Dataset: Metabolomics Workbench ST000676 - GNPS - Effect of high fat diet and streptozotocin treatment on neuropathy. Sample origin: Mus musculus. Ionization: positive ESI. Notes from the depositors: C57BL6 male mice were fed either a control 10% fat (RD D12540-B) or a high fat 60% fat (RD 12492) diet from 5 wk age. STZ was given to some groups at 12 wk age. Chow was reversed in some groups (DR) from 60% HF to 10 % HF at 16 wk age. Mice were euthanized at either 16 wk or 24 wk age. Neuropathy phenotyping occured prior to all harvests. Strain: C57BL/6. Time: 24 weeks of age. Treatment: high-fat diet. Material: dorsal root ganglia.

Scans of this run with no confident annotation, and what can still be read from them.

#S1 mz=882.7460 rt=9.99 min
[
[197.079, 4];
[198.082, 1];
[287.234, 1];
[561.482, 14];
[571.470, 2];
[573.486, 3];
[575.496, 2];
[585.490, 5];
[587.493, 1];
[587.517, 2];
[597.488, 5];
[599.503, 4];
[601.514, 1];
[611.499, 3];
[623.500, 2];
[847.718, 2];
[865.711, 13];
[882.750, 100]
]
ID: The ion is C56H100NO6+.

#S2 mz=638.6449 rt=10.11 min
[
[71.050, 1];
[111.118, 1];
[123.116, 1];
[137.130, 1];
[151.146, 1];
[263.273, 5] C19H35+;
[281.282, 9] C19H37O+;
[282.317, 8] C19H40N+;
[295.296, 1];
[300.328, 1] C19H42NO+;
[323.331, 19] C22H43O+;
[351.364, 1];
[356.387, 3] C23H50NO+;
[550.589, 4] C37H76NO+ (loss of C4H8O2);
[578.590, 7] C38H76NO2+ (loss of C3H8O);
[606.637, 1];
[620.638, 28];
[638.649, 100] C41H84NO3+ (precursor)
]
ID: The ion is C41H84NO3+. (p = 0.98)

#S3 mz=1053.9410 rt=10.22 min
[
[184.075, 2] C12H10NO+;
[239.236, 1] C16H31O+;
[284.300, 1];
[401.298, 2] C21H41N2O5+;
[606.604, 1];
[607.633, 2] C41H83O2+;
[624.624, 3] C40H82NO3+;
[625.607, 2] C40H81O4+;
[625.633, 2];
[625.660, 1];
[634.652, 7] C42H84NO2+;
[635.656, 12];
[652.651, 12];
[653.663, 27];
[797.701, 2] C47H93N2O7+;
[1035.894, 1];
[1035.932, 5] C63H123N2O8+ (loss of H2O);
[1053.940, 100] C63H125N2O9+ (precursor)
]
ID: Tentative composition C63H125N2O9+. Another ion of the same compound would help confirm this. (p = 0.58)

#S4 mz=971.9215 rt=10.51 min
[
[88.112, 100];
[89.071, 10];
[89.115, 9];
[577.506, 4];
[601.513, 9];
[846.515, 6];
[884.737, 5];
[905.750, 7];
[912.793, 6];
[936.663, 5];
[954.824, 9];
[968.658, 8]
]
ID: Small ions: 89.071 C3H9N2O+, 88.112 C5H14N+.

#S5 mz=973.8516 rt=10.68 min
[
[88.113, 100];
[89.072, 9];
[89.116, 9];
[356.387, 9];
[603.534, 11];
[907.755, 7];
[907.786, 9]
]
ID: Small ions: 89.072 C3H9N2O+, 88.113 C5H14N+.

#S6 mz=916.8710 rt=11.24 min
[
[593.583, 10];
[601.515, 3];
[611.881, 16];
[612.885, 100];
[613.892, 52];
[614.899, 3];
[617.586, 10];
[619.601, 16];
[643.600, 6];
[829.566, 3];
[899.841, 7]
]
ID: Tentative composition C59H114NO5+. A better scan would help confirm this.

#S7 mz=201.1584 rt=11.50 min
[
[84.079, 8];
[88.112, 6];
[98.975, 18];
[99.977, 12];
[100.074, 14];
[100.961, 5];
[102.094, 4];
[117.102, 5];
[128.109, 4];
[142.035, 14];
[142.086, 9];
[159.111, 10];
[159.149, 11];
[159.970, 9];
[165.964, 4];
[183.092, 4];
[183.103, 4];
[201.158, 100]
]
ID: Mass differences fit C3H6 to 159.111, C3H9N to 142.086. Small ions: 117.102 C5H13N2O+, 88.112 C5H14N+.

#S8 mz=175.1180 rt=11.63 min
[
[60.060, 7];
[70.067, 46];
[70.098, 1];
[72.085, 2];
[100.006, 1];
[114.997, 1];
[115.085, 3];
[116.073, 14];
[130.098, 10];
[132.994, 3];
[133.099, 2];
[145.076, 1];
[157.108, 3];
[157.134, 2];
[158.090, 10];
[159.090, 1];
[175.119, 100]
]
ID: Tentative composition C6H15N4O2+. A better scan would help confirm this.

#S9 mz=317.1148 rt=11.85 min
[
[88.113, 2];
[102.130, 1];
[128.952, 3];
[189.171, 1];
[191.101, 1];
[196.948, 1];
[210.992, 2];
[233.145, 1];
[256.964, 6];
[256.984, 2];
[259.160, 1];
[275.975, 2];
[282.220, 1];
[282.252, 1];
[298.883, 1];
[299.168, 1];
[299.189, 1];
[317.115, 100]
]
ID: Tentative composition C16H22KO4+. Another ion of the same compound would help confirm this.

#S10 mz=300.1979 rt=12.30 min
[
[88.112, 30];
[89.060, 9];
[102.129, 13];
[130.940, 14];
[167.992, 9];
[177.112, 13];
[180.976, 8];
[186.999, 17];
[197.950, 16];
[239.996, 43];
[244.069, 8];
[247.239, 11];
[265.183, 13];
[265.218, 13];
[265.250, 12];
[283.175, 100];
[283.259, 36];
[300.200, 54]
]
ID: Small ions: 102.129 C6H16N+, 89.060 C4H9O2+, 88.112 C5H14N+.
